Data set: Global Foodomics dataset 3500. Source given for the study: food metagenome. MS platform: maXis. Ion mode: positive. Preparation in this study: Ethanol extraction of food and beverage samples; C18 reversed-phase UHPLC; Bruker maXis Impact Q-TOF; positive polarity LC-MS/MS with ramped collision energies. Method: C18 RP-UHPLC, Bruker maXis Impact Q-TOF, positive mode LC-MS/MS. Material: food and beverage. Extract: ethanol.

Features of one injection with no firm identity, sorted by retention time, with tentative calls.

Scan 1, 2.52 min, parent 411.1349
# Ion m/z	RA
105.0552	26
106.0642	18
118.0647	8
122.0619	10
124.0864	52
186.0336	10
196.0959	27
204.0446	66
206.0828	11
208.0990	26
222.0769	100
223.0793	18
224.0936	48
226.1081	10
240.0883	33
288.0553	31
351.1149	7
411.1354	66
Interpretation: Small ions: 124.0864 C6H10N3+, 118.0647 C8H8N+, 106.0642 C7H8N+. No confident formula. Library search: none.

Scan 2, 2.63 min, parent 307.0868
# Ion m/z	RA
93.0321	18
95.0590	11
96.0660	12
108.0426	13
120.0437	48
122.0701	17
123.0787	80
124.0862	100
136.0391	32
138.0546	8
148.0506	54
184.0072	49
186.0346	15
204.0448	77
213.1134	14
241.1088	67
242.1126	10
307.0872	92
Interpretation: Small ions: 138.0546 C7H8NO2+, 124.0862 C6H10N3+. Candidate ion formulas, none certain: C13H15N4O3S+ 0.13. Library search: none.

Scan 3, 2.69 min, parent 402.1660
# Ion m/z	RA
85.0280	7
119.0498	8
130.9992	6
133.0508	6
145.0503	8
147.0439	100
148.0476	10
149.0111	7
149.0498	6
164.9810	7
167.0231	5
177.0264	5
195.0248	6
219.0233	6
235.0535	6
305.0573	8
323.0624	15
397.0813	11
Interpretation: Small ions: 145.0503 C7H5N4+, 85.0280 C4H5O2+. No confident formula. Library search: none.

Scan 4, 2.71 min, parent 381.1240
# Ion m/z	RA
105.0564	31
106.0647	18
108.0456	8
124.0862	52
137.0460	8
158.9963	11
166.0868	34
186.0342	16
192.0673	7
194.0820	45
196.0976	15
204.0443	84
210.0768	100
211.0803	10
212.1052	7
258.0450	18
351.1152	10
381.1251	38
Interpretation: Small ions: 124.0862 C6H10N3+, 106.0647 C7H8N+. No confident formula. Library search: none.

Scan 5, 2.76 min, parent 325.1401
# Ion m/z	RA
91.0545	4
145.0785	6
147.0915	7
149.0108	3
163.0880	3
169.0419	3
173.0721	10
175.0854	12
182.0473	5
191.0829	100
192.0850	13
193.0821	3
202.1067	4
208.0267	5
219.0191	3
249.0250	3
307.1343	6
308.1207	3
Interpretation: Best ion formula, uncertain: C15H21N2O6+. A better scan would help confirm this.

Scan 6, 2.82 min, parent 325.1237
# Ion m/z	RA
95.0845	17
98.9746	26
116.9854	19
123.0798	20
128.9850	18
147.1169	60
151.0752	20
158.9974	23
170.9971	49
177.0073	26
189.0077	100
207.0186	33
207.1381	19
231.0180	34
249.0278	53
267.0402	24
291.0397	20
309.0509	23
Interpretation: Likely metal adduct ion.

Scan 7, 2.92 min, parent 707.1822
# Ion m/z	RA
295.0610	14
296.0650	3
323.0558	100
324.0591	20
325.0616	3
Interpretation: Best ion formula, uncertain: C32H35O18+. A better scan would help confirm this.

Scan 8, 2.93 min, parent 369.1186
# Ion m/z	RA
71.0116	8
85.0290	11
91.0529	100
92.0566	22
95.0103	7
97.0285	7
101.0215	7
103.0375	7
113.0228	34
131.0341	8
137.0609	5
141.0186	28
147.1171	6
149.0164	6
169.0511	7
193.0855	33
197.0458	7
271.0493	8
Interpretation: The ion is C17H21O9+. Likely class: Organooxygen compounds. A better scan would help confirm this.
Annotated peaks: 193.0855 C11H13O3+ (loss of C6H8O6) | 147.1171 C11H15+ | 141.0186 C6H5O4+ | 131.0341 C5H7O4+ | 113.0228 C5H5O3+ | 97.0285 C5H5O2+ | 91.0529 C7H7+ | 85.0290 C4H5O2+ | 71.0116 C3H3O2+
